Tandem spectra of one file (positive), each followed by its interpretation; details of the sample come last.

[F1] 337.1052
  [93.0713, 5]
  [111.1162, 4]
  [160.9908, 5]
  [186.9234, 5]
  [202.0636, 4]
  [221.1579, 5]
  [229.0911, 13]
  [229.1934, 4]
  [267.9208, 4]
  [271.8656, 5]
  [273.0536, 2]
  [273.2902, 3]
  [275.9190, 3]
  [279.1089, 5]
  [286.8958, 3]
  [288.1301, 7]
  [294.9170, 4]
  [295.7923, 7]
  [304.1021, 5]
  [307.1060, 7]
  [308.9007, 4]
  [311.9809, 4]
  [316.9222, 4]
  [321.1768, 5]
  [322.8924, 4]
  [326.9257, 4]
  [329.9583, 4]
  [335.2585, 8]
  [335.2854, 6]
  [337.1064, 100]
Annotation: Low-mass fragments fit 111.1162 C8H15+, 93.0713 C7H9+. Formula: undetermined. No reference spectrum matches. Retention time: 6.9 min.

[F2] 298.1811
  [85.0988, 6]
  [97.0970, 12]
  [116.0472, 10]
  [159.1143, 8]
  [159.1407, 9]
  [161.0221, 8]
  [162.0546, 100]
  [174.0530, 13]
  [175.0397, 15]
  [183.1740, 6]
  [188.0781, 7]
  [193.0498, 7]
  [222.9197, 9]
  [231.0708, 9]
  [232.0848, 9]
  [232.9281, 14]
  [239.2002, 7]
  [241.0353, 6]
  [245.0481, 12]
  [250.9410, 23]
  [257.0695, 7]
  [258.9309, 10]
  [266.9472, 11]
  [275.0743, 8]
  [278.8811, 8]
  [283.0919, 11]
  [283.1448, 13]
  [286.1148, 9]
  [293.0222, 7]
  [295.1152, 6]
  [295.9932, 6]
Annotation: Best ion formula, uncertain: C19H24NO2+. This scan alone may not settle the call. Much of the strong signal is not assigned to this ion. Retention time: 7.3 min.

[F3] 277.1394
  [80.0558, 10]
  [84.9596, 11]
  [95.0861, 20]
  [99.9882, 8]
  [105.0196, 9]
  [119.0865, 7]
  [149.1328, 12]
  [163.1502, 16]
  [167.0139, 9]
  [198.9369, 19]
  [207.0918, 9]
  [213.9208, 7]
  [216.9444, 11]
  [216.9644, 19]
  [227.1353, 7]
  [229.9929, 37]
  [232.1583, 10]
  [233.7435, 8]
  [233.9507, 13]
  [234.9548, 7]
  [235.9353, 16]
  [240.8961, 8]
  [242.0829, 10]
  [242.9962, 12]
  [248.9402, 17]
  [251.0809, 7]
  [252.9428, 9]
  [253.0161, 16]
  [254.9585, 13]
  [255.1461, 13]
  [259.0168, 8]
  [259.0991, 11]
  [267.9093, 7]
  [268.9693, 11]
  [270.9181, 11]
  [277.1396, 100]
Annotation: Low-mass fragments fit 149.1328 C11H17+, 119.0865 C9H11+, 95.0861 C7H11+. Formula: undetermined. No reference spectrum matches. Retention time: 7.0 min.

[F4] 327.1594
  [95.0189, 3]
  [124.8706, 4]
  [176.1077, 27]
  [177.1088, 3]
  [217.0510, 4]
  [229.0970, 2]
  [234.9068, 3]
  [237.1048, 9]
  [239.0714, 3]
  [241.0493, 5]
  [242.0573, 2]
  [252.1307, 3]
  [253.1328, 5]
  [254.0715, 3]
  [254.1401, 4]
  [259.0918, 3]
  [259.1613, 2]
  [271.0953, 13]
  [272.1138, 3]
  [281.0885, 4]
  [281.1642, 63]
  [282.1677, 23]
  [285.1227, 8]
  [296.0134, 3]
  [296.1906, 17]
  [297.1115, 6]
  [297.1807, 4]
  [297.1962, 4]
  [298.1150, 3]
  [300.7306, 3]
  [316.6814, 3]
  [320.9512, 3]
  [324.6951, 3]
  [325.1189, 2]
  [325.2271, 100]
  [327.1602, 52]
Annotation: The ion is C20H23O4+. This scan alone may not settle the call. Much of the strong signal is not assigned to this ion. Retention time: 7.2 min.

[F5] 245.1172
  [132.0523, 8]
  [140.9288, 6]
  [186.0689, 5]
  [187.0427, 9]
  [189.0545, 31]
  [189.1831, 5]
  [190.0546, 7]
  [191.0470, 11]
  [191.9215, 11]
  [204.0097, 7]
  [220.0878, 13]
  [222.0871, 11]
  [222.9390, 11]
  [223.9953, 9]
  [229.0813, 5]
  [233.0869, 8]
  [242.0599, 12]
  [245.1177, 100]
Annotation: Best ion formula, uncertain: C15H17O3+. Retention time: 7.1 min.

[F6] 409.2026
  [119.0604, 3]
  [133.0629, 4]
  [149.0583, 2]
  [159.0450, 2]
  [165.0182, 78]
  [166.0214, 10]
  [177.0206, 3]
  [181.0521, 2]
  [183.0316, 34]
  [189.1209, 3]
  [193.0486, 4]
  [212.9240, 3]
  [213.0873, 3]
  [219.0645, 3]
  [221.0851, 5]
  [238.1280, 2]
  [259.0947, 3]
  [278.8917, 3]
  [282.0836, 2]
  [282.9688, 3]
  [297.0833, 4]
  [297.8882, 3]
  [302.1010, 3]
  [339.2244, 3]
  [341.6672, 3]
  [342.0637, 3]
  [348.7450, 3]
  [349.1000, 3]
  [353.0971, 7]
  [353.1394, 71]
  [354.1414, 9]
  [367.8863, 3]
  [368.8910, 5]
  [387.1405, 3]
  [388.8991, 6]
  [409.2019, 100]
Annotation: Ion C25H29O5+, likely [M+H]+ of C25H28O5; structure open. This scan alone may not settle the call. Confidence 0.76. Retention time: 7.4 min.
Possible structures for C25H28O5 [M+H]+ (probability): 6% Euchrestaflavanone A, CC(C)=CCc1cc(C2CC(=O)c3c(O)cc(O)c(CC=C(C)C)c3O2)ccc1O | 3% Sophoraflavanone a, CC(C)=CCCC(C)=CCc1c(O)cc(O)c2c1OC(c1ccc(O)cc1)CC2=O | 3% CC(C)=CCc1cc(C2COc3cc(O)c(CC=C(C)C)c(O)c3C2=O)ccc1O | 88% none of these
Peaks: m/z 165.0182 C8H5O4+ | m/z 193.0486 C10H9O4+ | m/z 219.0645 C12H11O4+ (loss of C13H18O) | m/z 353.1394 C21H21O5+ (loss of C4H8) | m/z 409.2019 C25H29O5+ precursor

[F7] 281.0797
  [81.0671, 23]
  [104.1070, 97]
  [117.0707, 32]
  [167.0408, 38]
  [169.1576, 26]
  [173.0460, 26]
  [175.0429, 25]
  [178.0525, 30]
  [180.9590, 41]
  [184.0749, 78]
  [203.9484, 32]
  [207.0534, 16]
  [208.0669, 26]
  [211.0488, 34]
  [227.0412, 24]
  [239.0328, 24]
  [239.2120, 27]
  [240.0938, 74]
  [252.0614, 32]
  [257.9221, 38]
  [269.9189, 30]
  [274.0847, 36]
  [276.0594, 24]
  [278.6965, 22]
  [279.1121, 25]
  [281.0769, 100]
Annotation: Mass differences fit C3H6 to 239.0328. Low-mass fragments fit 117.0707 C9H9+, 104.1070 C5H14NO+. Formula: undetermined. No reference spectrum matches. Retention time: 7.0 min.

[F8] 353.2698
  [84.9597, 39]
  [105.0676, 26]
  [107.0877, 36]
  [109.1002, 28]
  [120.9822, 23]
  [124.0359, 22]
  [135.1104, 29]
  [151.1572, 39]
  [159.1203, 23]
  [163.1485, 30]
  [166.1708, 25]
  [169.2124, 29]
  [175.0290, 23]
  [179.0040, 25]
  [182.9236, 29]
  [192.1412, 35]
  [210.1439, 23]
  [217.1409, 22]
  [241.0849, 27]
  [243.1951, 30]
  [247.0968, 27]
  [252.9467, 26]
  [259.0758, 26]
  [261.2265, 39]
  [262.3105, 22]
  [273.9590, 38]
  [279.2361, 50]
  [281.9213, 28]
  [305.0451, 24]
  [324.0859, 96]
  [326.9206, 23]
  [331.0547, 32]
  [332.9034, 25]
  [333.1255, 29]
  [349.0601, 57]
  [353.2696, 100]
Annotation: The ion is C21H37O4+. This scan alone may not settle the call. Retention time: 6.9 min.

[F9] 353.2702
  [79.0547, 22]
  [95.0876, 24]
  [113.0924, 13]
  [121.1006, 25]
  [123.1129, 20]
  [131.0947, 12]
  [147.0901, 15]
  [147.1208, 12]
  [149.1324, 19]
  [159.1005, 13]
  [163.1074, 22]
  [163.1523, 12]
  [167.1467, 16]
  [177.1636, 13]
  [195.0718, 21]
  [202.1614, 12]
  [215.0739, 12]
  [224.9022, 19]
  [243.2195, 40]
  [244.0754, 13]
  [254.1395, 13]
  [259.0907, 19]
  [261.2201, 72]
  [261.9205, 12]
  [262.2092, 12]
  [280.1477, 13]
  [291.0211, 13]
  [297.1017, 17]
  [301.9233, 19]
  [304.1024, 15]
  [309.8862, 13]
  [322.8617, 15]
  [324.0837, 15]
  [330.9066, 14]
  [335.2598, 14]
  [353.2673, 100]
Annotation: The ion is C21H37O4+. This scan alone may not settle the call. Retention time: 6.9 min.

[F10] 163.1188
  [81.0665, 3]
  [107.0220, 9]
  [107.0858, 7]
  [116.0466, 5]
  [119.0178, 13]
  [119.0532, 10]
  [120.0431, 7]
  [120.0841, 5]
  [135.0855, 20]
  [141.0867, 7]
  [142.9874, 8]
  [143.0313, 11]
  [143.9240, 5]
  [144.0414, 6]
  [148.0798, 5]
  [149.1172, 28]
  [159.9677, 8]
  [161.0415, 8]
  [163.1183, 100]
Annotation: Low-mass fragments fit 149.1172 C7H17O3+. Formula: undetermined. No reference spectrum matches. Retention time: 7.3 min.

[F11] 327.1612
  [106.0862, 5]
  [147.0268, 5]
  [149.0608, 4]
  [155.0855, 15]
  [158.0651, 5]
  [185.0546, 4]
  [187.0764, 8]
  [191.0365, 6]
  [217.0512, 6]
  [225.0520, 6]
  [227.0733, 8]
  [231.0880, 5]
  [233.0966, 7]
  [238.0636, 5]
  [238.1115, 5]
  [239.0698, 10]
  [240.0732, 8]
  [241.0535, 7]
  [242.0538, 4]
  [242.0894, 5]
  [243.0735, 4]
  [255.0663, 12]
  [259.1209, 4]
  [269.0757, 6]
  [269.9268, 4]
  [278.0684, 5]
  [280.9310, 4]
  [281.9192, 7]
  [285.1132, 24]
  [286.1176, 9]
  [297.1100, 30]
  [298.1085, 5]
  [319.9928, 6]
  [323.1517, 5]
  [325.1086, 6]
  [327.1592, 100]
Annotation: Best ion formula, uncertain: C20H23O4+. This scan alone may not settle the call. Retention time: 7.4 min.

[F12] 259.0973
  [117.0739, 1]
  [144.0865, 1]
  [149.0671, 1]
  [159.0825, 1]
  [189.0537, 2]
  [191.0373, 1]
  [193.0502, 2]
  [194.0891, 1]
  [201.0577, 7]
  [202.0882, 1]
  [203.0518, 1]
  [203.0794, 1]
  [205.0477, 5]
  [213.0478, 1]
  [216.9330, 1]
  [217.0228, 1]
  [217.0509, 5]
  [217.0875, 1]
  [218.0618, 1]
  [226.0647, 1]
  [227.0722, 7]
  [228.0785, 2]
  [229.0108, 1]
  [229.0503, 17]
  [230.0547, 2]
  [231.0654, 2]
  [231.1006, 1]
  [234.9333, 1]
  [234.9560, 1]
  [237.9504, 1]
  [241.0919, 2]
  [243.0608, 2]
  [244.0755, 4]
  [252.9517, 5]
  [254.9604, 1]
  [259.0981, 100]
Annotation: Ion C15H15O4+, likely [M+H]+ of C15H14O4; structure open. Confidence 0.77. Retention time: 6.9 min.
Possible structures for C15H14O4 [M+H]+ (probability): 7% 5-Methoxyseselin, COc1cc2c(c3oc(=O)ccc13)C=CC(C)(C)O2 | 5% Ptaeroxylin, CC1=CCc2c(cc3oc(C)cc(=O)c3c2O)OC1 | 4% Alloxanthoxyletin, COc1cc2oc(=O)ccc2c2c1C=CC(C)(C)O2 | 84% none of these
Peaks: m/z 189.0537 C11H9O3+ (loss of C4H6O) | m/z 193.0502 C10H9O4+ (loss of C5H6) | m/z 217.0509 C12H9O4+ (loss of C3H6) | m/z 217.0875 C13H13O3+ (loss of C2H2O) | m/z 227.0722 C14H11O3+ (loss of CH4O) | m/z 229.0503 C13H9O4+ (loss of C2H6) | m/z 231.0654 C13H11O4+ (loss of C2H4) | m/z 231.1006 C14H15O3+ (loss of CO) | m/z 259.0981 C15H15O4+ precursor

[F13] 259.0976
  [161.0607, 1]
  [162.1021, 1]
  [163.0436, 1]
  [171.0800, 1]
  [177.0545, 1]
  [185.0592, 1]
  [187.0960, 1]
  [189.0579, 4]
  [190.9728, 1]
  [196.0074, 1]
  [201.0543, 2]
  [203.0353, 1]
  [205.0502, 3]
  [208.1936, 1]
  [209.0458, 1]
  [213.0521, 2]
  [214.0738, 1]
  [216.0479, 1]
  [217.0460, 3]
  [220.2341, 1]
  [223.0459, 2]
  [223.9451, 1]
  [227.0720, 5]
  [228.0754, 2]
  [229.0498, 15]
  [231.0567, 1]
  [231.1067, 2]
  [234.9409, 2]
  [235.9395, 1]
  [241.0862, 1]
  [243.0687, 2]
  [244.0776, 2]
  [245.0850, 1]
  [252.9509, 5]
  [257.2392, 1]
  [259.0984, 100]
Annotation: Ion C15H15O4+, likely [M+H]+ of C15H14O4; structure open. Likely class: Coumarins and derivatives. Confidence 0.73. Retention time: 6.9 min.
Possible structures for C15H14O4 [M+H]+ (probability): 25% Xanthoxyletin, COc1c2c(cc3oc(=O)ccc13)OC(C)(C)C=C2 | 10% Alloxanthoxyletin, COc1cc2oc(=O)ccc2c2c1C=CC(C)(C)O2 | 7% 5-Methoxyseselin, COc1cc2c(c3oc(=O)ccc13)C=CC(C)(C)O2 | 4% Luvangetin, COc1c2c(cc3ccc(=O)oc13)C=CC(C)(C)O2 | 54% none of these
Peaks: m/z 161.0607 C10H9O2+ (loss of C5H6O2) | m/z 171.0800 C12H11O+ (loss of C3H4O3) | m/z 177.0545 C10H9O3+ (loss of C5H6O) | m/z 185.0592 C12H9O2+ (loss of C3H6O2) | m/z 201.0543 C12H9O3+ (loss of C3H6O) | m/z 203.0353 C11H7O4+ (loss of C4H8) | m/z 205.0502 C11H9O4+ (loss of C4H6) | m/z 227.0720 C14H11O3+ (loss of CH4O) | m/z 229.0498 C13H9O4+ (loss of C2H6) | m/z 241.0862 C15H13O3+ (loss of H2O) | m/z 259.0984 C15H15O4+ precursor

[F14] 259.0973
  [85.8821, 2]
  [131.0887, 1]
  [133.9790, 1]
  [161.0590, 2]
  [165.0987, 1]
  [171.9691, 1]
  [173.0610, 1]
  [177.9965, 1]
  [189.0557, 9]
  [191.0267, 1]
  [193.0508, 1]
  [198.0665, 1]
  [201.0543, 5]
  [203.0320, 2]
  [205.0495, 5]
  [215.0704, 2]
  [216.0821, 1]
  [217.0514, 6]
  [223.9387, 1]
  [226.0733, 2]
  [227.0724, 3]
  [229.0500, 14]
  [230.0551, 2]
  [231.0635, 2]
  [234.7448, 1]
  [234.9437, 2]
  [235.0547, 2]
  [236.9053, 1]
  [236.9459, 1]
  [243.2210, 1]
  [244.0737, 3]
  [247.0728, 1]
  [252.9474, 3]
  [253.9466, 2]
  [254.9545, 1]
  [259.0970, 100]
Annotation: Best ion formula, uncertain: C15H15O4+. Possibly formed in the source. Confidence 0.89. Retention time: 6.9 min.
Peaks: m/z 161.0590 C10H9O2+ (loss of C5H6O2) | m/z 173.0610 C11H9O2+ (loss of C4H6O2) | m/z 189.0557 C11H9O3+ (loss of C4H6O) | m/z 193.0508 C10H9O4+ (loss of C5H6) | m/z 201.0543 C12H9O3+ (loss of C3H6O) | m/z 205.0495 C11H9O4+ (loss of C4H6) | m/z 215.0704 C13H11O3+ (loss of C2H4O) | m/z 217.0514 C12H9O4+ (loss of C3H6) | m/z 227.0724 C14H11O3+ (loss of CH4O) | m/z 229.0500 C13H9O4+ (loss of C2H6) | m/z 231.0635 C13H11O4+ (loss of C2H4) | m/z 259.0970 C15H15O4+ precursor

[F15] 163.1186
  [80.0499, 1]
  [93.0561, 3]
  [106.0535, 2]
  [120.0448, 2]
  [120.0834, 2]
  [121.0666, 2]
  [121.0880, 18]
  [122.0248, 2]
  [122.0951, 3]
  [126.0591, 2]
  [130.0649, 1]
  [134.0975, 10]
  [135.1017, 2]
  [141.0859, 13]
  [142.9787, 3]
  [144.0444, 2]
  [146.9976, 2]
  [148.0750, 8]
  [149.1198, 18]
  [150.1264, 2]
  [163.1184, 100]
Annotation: Formula: undetermined. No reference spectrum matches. Retention time: 7.3 min.

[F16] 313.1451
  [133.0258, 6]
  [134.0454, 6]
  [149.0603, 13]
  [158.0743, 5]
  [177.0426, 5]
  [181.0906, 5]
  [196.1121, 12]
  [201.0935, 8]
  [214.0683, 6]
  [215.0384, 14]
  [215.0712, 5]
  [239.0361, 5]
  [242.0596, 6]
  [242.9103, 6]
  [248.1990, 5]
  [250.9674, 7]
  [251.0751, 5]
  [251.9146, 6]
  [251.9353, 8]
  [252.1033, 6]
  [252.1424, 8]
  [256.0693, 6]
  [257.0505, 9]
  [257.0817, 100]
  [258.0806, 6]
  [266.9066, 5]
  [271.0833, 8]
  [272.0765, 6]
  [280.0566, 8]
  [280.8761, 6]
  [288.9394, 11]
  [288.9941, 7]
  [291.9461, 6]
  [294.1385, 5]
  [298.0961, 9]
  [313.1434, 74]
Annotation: Ion C19H21O4+, likely [M+H]+ of C19H20O4; structure open. This scan alone may not settle the call. Confidence 0.79. Retention time: 7.1 min.
Peaks: m/z 149.0603 C9H9O2+ (loss of C10H12O2) | m/z 215.0712 C13H11O3+ (loss of C6H10O) | m/z 257.0817 C15H13O4+ (loss of C4H8) | m/z 313.1434 C19H21O4+ precursor

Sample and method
Organism: Citrus sinensis
Acquired on: maXis 4G
Preparation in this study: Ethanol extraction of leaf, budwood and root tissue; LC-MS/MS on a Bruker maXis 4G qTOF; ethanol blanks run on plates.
Run details: setting: orchard grove; genotype: rootstock Swingle; strain: Hamlin scion; extract: ethanol; disease rating: 3.5; material: Budwood
Study: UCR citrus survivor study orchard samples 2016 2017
